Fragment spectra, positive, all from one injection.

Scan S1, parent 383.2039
327.1416; 1.00 C14H24NaO7+ | 383.2043; 0.95 C18H32NaO7+ precursor | 271.0789; 0.19 C10H16NaO7+ | 281.1361; 0.19 C13H22NaO5+ | 328.1450; 0.15 | 267.1205; 0.12 C12H20NaO5+ | 253.0687; 0.05 C10H14NaO6+ | 225.0733; 0.05 C9H14NaO5+ | 207.0629; 0.04 C9H12NaO4+ | 211.0581; 0.03 | 181.0836; 0.03 | 282.1394; 0.02 | 272.0822; 0.02 | 151.0002; 0.02 | 268.1230; 0.01
-> Likely Tributyl citrate, CCCCOC(=O)CC(O)(CC(=O)OCCCC)C(=O)OCCCC (C18H32O7, [M+Na]+). tR 1148 s.
Chance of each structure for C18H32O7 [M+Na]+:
  Tributyl citrate, CCCCOC(=O)CC(O)(CC(=O)OCCCC)C(=O)OCCCC (0.86)
  tris(2-methylpropyl) 2-hydroxypropane-1,2,3-tricarboxylate, CC(C)COC(=O)CC(O)(CC(=O)OCC(C)C)C(=O)OCC(C)C (0.06)
  none of these (0.08)

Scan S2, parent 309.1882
253.1254; 1.00 C14H21O2S+ | 179.0523; 0.39 C10H11OS+ | 197.0628; 0.03 | 195.0836; 0.02 | 57.0697; 0.01 | 254.1283; 0.01 | 151.0576; 0.01 | 235.1146; 0.01 | 205.1586; 0.01
-> Ion formula probably C18H29O2S+. tR 1148 s.

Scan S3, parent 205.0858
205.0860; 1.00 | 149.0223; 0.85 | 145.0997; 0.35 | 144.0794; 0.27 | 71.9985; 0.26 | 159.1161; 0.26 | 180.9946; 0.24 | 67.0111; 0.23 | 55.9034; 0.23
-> Ion formula probably C12H13O3+. This scan alone may not settle the call. tR 1154 s.

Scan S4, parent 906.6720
117.0910; 1.00 C6H13O2+ | 115.0755; 0.32 C6H11O2+ | 99.0803; 0.14 C6H11O+ | 87.0440; 0.10 C4H7O2+ | 735.0842; 0.10 | 175.1330; 0.09 C9H19O3+ | 145.0852; 0.08 C7H13O3+ | 395.7512; 0.08 | 181.2185; 0.07 | 827.2335; 0.07 | 198.0403; 0.07 C8H8NO5+ | 497.2279; 0.07 | 404.8551; 0.07 | 448.1272; 0.06 | 59.0489; 0.06 C3H7O+ | 394.8797; 0.06 | 522.9480; 0.06 | 432.1781; 0.06 | 346.3089; 0.06 | 110.9777; 0.06 | 253.0215; 0.06 | 62.9470; 0.05 | 56.9251; 0.05
-> Tentatively CC(O)COC(C)COC(C)COC(C)COC(C)COC(C)COC(C)COC(C)COC(C)COC(C)COC(C)COC(C)COC(C)COC(C)COC(C)CO (C45H92O16, [M+NH4]+). This scan alone may not settle the call. tR 1156 s.
Chance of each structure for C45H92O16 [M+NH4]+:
  CC(O)COC(C)COC(C)COC(C)COC(C)COC(C)COC(C)COC(C)COC(C)COC(C)COC(C)COC(C)COC(C)COC(C)COC(C)CO (0.64)
  none of these (0.36)

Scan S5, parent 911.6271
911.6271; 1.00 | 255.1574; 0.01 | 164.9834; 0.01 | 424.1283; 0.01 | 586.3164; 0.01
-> Composition C45H92NaO16+; not identified further. This ion alone may not settle the call. tR 1157 s.

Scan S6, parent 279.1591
149.0234; 1.00 C8H5O3+ | 193.0497; 0.08 C10H9O4+ | 219.0571; 0.07 | 95.0851; 0.05 C7H11+ | 251.1436; 0.05 | 261.1858; 0.03 | 109.1015; 0.03 | 81.0699; 0.03 | 135.1171; 0.03 | 167.0337; 0.03 | 123.1168; 0.03 | 223.1481; 0.02 | 261.2216; 0.02 | 223.1115; 0.02 | 237.1639; 0.02 | 121.1011; 0.02 | 195.1171; 0.02 | 251.1794; 0.02 | 137.0957; 0.02 | 107.0853; 0.02 | 255.0228; 0.02 | 264.1474; 0.02 | 237.1270; 0.02 | 209.1340; 0.02
-> C16H23O4+; most likely C16H22O4 as [M+H]+. No structure assigned. tR 1161 s.
Chance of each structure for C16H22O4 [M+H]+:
  Dibutyl phthalate, CCCCOC(=O)c1ccccc1C(=O)OCCCC (0.30)
  Diisobutyl phthalate, CC(C)COC(=O)c1ccccc1C(=O)OCC(C)C (0.07)
  MEHP, CCCCC(CC)COC(=O)c1ccccc1C(=O)O (0.05)
  none of these (0.58)

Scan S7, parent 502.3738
89.0595; 1.00 | 121.0647; 0.84 C8H9O+ | 247.2057; 0.75 C17H27O+ | 133.0859; 0.65 | 165.0910; 0.52 C10H13O2+ | 291.2319; 0.45 | 71.0854; 0.33 C5H11+ | 85.1010; 0.26 C6H13+ | 147.0806; 0.22 C10H11O+ | 149.0962; 0.10 C10H13O+ | 209.1168; 0.09 C12H17O3+ | 177.1119; 0.09 | 57.0696; 0.07 C4H9+ | 107.0700; 0.07 C4H11O3+ | 163.1123; 0.07 C11H15O+ | 87.0438; 0.06 C4H7O2+ | 93.0698; 0.05 C7H9+ | 191.1433; 0.04 | 135.0804; 0.04 | 119.0488; 0.03 | 91.0540; 0.03 | 191.1064; 0.03 | 139.0752; 0.03 | 95.0855; 0.02 | 359.2057; 0.02 | 119.0852; 0.02
-> [M+NH4]+ of C27H48O7; a weak lead is CCCCCCCCCc1ccc(OCCOCCOCCOCCOCCOCCO)cc1 or something close to it. tR 1168 s.
Chance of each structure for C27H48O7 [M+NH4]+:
  CCCCCCC(C)(C)c1ccc(OCCOCCOCCOCCOCCOCCO)cc1 (0.21)
  CCCCCCCCCc1ccc(OCCOCCOCCOCCOCCOCCO)cc1 (0.14)
  none of these (0.65)

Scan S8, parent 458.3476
121.0646; 1.00 C8H9O+ | 89.0595; 0.82 | 165.0910; 0.57 C10H13O2+ | 133.0859; 0.52 | 247.2057; 0.47 C17H27O+ | 71.0853; 0.33 C5H11+ | 291.2320; 0.29 | 85.1010; 0.27 C6H13+ | 147.0805; 0.19 C10H11O+ | 209.1170; 0.13 C12H17O3+ | 315.1802; 0.08 C16H27O6+ | 57.0696; 0.08 C4H9+ | 93.0697; 0.07 C7H9+ | 149.0964; 0.06 C10H13O+ | 107.0700; 0.06 C4H11O3+ | 177.1123; 0.04 | 139.0753; 0.04 C8H11O2+ | 87.0438; 0.04 | 163.1123; 0.04 | 271.1540; 0.03 | 191.1427; 0.02
-> [M+NH4]+ of C25H44O6; a weak lead is CCCCCCCCCc1ccc(OCCOCCOCCOCCOCCO)cc1 or something close to it. tR 1169 s.
Chance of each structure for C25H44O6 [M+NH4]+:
  CCCCCCCCCc1ccc(OCCOCCOCCOCCOCCO)cc1 (0.17)
  CCCCCCC(C)(C)c1ccc(OCCOCCOCCOCCOCCO)cc1 (0.13)
  none of these (0.70)

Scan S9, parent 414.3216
121.0647; 1.00 C8H9O+ | 165.0909; 0.63 C10H13O2+ | 89.0595; 0.51 | 133.0862; 0.30 | 71.0853; 0.28 C5H11+ | 85.1009; 0.24 C6H13+ | 396.2942; 0.22 | 247.2065; 0.18
-> [M+NH4]+ of C23H40O5; a weak lead is nonoxynol 4, CCCCCCCCCc1ccc(OCCOCCOCCOCCO)cc1 or something close to it. tR 1170 s.
Chance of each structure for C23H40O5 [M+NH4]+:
  CCCCCCC(C)(C)c1ccc(OCCOCCOCCOCCO)cc1 (0.30)
  nonoxynol 4, CCCCCCCCCc1ccc(OCCOCCOCCOCCO)cc1 (0.15)
  none of these (0.55)

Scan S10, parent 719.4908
719.4913; 1.00 C36H72NaO12+ precursor | 677.4445; 0.04 C33H66NaO12+ | 678.4517; 0.01 | 679.4418; 0.01
-> Ion formula probably C36H72NaO12+. This ion alone may not settle the call. tR 1173 s.

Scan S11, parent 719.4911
719.4918; 1.00 C36H72NaO12+ precursor | 677.4443; 0.03 C33H66NaO12+ | 678.4498; 0.01
-> Ion formula probably C36H72NaO12+. This ion alone may not settle the call. tR 1173 s.

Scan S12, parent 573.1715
132.0443; 1.00 C8H6NO+ | 106.0649; 1.00 C7H8N+ | 162.0524; 0.41 C7H7F3N+ | 73.0646; 0.09 C4H9O+ | 293.0885; 0.05 C18H11F2N2+ | 380.1779; 0.05 | 412.1246; 0.05 C20H16F6N3+ | 149.0229; 0.05 | 346.1336; 0.04 C16H17F5N3+ | 289.0580; 0.04 | 379.1736; 0.04 | 513.1524; 0.04 | 121.0646; 0.03 | 225.1025; 0.03 | 221.0814; 0.03 | 145.0859; 0.03 | 89.0593; 0.03 | 163.0385; 0.03 | 142.0459; 0.02 | 135.0796; 0.02 | 149.0959; 0.02 | 326.1284; 0.02 | 133.0853; 0.02 | 87.0436; 0.02 | 223.0856; 0.02 | 235.0957; 0.02 | 147.0803; 0.02 | 372.1121; 0.02
-> Tentatively O=C(Nc1ccc(Cc2ccc(NC(=O)Nc3ccccc3C(F)(F)F)cc2)cc1)Nc1ccccc1C(F)(F)F (C29H22F6N4O2, [M+H]+). Likely class: Benzene and substituted derivatives. tR 1174 s.
Chance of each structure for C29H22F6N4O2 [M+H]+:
  O=C(Nc1ccc(Cc2ccc(NC(=O)Nc3ccccc3C(F)(F)F)cc2)cc1)Nc1ccccc1C(F)(F)F (0.55)
  O=C(Nc1ccc(Cc2ccc(NC(=O)Nc3cccc(C(F)(F)F)c3)cc2)cc1)Nc1cccc(C(F)(F)F)c1 (0.11)
  none of these (0.34)

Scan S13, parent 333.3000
71.0854; 1.00 C5H11+ | 89.0595; 0.96 | 85.1010; 0.87 C6H13+ | 57.0697; 0.56 C4H9+ | 151.0965; 0.23 C6H15O4+ | 133.0858; 0.19 | 107.0702; 0.10 C4H11O3+ | 69.0698; 0.05 C5H9+ | 283.2437; 0.05 | 86.1043; 0.04 | 109.1013; 0.04 C8H13+ | 72.0887; 0.04 | 133.1017; 0.04 | 185.1333; 0.03 | 123.1170; 0.03 | 159.1174; 0.03 | 147.1171; 0.03 | 135.1170; 0.03 | 119.0857; 0.03 | 83.0853; 0.03 | 95.0853; 0.03 | 97.1010; 0.03 | 90.0629; 0.03 | 107.0856; 0.03 | 149.1328; 0.03 | 145.1020; 0.02 | 121.1011; 0.02 | 187.1486; 0.02
-> [M+H]+ of C19H40O4; a weak lead is 2-[2-(2-tridecoxyethoxy)ethoxy]ethanol, CCCCCCCCCCCCCOCCOCCOCCO or something close to it. Likely class: Organooxygen compounds. tR 1181 s.
Chance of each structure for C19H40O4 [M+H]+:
  2-[2-(2-tridecoxyethoxy)ethoxy]ethanol, CCCCCCCCCCCCCOCCOCCOCCO (0.63)
  2-[2-[2-(11-methyldodecoxy)ethoxy]ethoxy]ethanol, CC(C)CCCCCCCCCCOCCOCCOCCO (0.04)
  none of these (0.33)

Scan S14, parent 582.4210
57.0333; 1.00 C3H5O+ | 115.0753; 0.68 C6H11O2+ | 157.1226; 0.60 C9H17O2+ | 217.1432; 0.40 C11H21O4+ | 99.0802; 0.38 C6H11O+ | 59.0491; 0.29 C3H7O+ | 81.0697; 0.25 C6H9+ | 97.0646; 0.15 C6H9O+ | 87.0437; 0.12 C4H7O2+ | 117.0907; 0.09 C6H13O2+ | 103.0386; 0.08 C4H7O3+ | 382.0573; 0.06 | 459.9513; 0.06 | 196.9646; 0.05 | 57.9346; 0.05 | 407.0807; 0.05
-> Ion formula probably C29H60NO10+. tR 1193 s.

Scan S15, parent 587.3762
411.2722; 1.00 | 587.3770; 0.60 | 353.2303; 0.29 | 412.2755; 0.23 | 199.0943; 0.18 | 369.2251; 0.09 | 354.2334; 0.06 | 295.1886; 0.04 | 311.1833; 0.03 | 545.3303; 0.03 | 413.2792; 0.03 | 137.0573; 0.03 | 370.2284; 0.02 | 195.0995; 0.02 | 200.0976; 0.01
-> No confident match or formula. tR 1195 s.

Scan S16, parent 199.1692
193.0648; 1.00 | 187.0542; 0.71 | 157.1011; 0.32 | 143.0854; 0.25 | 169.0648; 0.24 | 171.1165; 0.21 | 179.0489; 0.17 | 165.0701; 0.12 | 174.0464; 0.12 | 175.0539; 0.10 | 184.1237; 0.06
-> Ion formula probably C12H23O2+. This spectrum alone may not be enough to confirm it. tR 1195 s.

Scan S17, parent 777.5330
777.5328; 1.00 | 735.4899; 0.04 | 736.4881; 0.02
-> Ion formula probably C39H78NaO13+. This ion alone may not settle the call. tR 1199 s.

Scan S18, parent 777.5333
777.5339; 1.00 C39H78NaO13+ precursor | 735.4847; 0.03 C36H72NaO13+ | 736.4888; 0.01
-> C39H78NaO13+; most likely C39H78O13 as [M+Na]+. No structure assigned. This ion alone may not settle the call. tR 1200 s.

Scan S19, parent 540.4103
117.0545; 1.00 C5H9O3+ | 89.0595; 0.27 C4H9O2+ | 133.0859; 0.20 C6H13O3+ | 59.0490; 0.08 C3H7O+ | 161.0808; 0.07 C7H13O4+ | 285.1311; 0.06 | 57.0332; 0.05 C3H5O+ | 157.1223; 0.04 C9H17O2+ | 115.0754; 0.03 | 85.1009; 0.03 | 118.0579; 0.03 | 71.0853; 0.03 | 177.1116; 0.03 | 99.0804; 0.02 | 241.1036; 0.02 | 103.0386; 0.02 | 287.1472; 0.02 | 87.0438; 0.02 | 57.0696; 0.02 | 107.0699; 0.02 | 199.0947; 0.02 | 149.0235; 0.01 | 131.0698; 0.01 | 81.0695; 0.01 | 286.1351; 0.01
-> Likely CCCCCCCCCCCCOCCOCCOCCOCCOCCOCCOCC(=O)OC or a close isomer (C27H54O9, [M+NH4]+). tR 1202 s.
Chance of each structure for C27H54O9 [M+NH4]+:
  CCCCCCCCCCCCOCCOCCOCCOCCOCCOCCOCC(=O)OC (0.75)
  none of these (0.25)

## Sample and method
Source given for the study: environmental samples
MS platform: Q Exactive
Study design: Marine mesocosm experiment with a phytoplankton bloom, sampling dissolved organic matter, total organic matter, sea surface microlayer and filters over about six weeks. Runs are dated daily, so the design is a time course across sample types.
Preparation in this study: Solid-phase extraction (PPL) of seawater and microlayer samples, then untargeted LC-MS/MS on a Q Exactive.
Sample: setting: seaspray mesocosm; material: filter; extract: solid-phase extraction (PPL)
Data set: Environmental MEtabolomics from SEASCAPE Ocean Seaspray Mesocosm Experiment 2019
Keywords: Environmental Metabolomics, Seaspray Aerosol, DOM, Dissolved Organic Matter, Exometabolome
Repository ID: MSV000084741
